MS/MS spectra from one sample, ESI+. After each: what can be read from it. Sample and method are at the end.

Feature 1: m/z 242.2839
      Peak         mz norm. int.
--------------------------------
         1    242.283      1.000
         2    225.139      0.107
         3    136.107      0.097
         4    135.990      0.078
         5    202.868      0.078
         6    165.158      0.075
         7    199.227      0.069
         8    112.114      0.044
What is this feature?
Composition C16H36N+; not identified further. RT = 718 s

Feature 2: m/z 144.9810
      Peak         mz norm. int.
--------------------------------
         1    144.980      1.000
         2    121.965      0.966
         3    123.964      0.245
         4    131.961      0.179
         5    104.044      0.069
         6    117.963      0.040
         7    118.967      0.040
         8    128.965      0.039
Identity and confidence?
Likely inorganic or metal-containing ion. RT = 707 s

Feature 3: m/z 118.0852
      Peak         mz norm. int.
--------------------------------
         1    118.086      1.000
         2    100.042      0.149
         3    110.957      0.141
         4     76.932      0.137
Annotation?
Ion formula probably C5H12NO2+. A better scan would help confirm this. RT = 714 s

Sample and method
Acquired on: maXis
Run type: blank
Project: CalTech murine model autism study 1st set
